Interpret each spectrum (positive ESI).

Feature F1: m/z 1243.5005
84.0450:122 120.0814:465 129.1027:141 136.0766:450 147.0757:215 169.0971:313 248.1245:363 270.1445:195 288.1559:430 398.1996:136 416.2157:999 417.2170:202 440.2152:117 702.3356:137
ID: Low-mass fragments fit 129.1027 C6H13N2O+, 120.0814 C8H10N+, 84.0450 C4H6NO+. Often a marker: 120.0814 (phenylalanine immonium); isomers are possible. Formula: undetermined. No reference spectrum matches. It comes off at 6.2 min.

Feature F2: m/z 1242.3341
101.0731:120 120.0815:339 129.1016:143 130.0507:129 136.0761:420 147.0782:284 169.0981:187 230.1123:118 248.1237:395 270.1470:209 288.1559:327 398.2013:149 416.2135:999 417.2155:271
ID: Low-mass fragments fit 136.0761 C8H10NO+, 130.0507 C5H8NO3+, 120.0815 C8H10N+. Often a marker: 136.0761 (tyrosine immonium), 120.0815 (phenylalanine immonium); isomers are possible. Formula: undetermined. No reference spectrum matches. It comes off at 6.2 min.

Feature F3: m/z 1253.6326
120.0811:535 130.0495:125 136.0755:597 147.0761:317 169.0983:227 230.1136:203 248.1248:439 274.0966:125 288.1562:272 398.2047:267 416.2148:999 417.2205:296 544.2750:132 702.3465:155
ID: Low-mass fragments fit 147.0761 C5H11N2O3+, 136.0755 C8H10NO+, 130.0495 C5H8NO3+, 120.0811 C8H10N+. Often a marker: 136.0755 (tyrosine immonium), 120.0811 (phenylalanine immonium); isomers are possible. Formula: undetermined. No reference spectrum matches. It comes off at 6.3 min.

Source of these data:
Source: Homo sapiens
Instrument: maXis
Preparation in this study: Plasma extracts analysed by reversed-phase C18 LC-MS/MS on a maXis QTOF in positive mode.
Material: blood plasma
Method: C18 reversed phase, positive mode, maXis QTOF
Title: ONR - Human-Plasma - QTOF
Repository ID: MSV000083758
